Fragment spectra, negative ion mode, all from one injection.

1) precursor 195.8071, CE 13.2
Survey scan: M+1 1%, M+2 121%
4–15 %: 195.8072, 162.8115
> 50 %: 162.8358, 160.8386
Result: Reads as inorganic or metal-containing ion. It comes off at 9.6 min.

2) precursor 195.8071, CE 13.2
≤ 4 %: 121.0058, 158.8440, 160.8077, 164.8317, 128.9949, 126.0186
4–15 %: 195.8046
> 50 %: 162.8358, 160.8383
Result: Reads as inorganic or metal-containing ion. It comes off at 9.3 min.

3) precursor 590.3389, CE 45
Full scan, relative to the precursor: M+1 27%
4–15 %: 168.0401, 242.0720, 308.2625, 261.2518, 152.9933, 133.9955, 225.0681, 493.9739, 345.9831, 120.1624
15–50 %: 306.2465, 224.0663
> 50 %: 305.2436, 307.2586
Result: Tentative composition C29H53NO9P-. Some main peaks are unassigned, so the spectrum may be mixed. It comes off at 9.2 min.

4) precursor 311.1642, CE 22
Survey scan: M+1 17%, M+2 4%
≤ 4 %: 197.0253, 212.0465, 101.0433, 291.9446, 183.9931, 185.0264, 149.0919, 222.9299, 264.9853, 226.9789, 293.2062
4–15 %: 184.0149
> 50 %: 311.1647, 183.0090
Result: Tentative composition C20H23O3-. This scan alone may not settle the call. It comes off at 9.4 min.

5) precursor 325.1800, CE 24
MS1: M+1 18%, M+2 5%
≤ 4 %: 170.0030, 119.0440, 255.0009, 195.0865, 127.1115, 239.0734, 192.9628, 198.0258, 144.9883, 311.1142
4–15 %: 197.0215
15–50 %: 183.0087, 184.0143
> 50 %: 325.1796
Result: Likely iron adduct ion: FeC12H33N2O4-. It comes off at 9.3 min.

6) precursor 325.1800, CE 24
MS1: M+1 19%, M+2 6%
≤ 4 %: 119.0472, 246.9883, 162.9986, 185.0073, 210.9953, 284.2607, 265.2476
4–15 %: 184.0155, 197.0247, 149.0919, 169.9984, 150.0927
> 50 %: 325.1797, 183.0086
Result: Composition C18H29O3S-; not identified further. This scan alone may not settle the call. It comes off at 9.2 min.

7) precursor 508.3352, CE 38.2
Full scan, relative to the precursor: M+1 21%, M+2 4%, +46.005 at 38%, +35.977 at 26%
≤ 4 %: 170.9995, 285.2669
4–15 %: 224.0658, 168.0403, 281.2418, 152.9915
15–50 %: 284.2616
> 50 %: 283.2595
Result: Tentative composition C25H51NO7P-. Another ion of the same compound would help confirm this. It comes off at 9.3 min.

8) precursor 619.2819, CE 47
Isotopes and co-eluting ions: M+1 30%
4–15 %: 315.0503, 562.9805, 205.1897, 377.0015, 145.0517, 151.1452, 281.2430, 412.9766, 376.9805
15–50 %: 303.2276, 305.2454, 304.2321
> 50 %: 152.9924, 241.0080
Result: Composition C29H48O12P-; not identified further. This scan alone may not settle the call. It comes off at 9.2 min.

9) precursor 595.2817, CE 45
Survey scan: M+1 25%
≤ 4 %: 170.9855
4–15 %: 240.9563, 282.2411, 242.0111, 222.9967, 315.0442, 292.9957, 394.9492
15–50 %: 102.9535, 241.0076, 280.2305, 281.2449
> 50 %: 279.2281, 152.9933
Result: Composition C27H48O12P-; not identified further. This scan alone may not settle the call. Some main peaks are unassigned, so the spectrum may be mixed. It comes off at 9.2 min.

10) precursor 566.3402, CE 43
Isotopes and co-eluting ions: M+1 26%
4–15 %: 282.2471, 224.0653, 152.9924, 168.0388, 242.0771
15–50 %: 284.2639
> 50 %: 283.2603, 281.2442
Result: Tentative composition C27H53NO9P-. This scan alone may not settle the call. It comes off at 9.4 min.

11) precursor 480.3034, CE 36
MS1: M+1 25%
≤ 4 %: 225.0670, 255.2898
4–15 %: 283.2596, 224.0655, 152.9917, 168.0388
15–50 %: 256.2331
> 50 %: 255.2298 [C16H31O2-]
Result: C23H47NO7P-; most likely C23H48NO7P as [M-H]-. No structure assigned. Class: Glycerophospholipids. It comes off at 9.2 min.
Chance of each structure for C23H48NO7P [M-H]-: 0.26 CCCCCCCCCCCCCCCC(=O)OCC(O)COP(=O)(O)OCCN(C)C; 0.05 CCCCCCCCCCCCCCCC(=O)OC(COCC)COP(=O)(O)OCCN; 0.69 other

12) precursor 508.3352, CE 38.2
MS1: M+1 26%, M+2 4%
≤ 4 %: 152.9930, 168.0401, 283.2070
4–15 %: 224.0649
15–50 %: 284.2644
> 50 %: 283.2611 [C18H35O2-]
Result: Tentative composition C25H51NO7P-. Another ion of the same compound would help confirm this. It comes off at 9.5 min.

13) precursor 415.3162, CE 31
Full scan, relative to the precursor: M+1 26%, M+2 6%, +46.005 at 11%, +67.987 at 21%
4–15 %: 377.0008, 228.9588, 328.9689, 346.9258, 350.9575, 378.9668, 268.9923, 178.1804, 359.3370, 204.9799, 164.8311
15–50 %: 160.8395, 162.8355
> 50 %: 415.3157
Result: Formula: undetermined. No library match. It comes off at 9.2 min.

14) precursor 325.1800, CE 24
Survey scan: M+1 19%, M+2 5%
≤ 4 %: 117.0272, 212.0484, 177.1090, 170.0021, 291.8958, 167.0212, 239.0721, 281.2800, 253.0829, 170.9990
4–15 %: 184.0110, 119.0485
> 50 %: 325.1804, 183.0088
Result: Composition C18H29O3S-; not identified further. This scan alone may not settle the call. It comes off at 9.5 min.

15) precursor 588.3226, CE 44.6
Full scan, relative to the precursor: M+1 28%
≤ 4 %: 307.2602, 112.9830, 287.2337, 342.9958, 314.9777, 231.2087
4–15 %: 152.9923 [CH7NaO5P-], 242.0751, 168.0367, 304.2318
15–50 %: 224.0652 [C5H16NNaO5P-], 306.2464, 303.2281 [C18H32NaO2-]
> 50 %: 305.2439 [C18H34NaO2-]
Result: Tentative composition C27H52NNaO9P-. Another ion of the same compound would help confirm this. It comes off at 9.2 min.

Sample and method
Source: Homo sapiens
MS platform: Agilent 6550 QTOF
Method: RPLC negative mode
Material: follicular fluid
Clinical group: unexplained infertility
This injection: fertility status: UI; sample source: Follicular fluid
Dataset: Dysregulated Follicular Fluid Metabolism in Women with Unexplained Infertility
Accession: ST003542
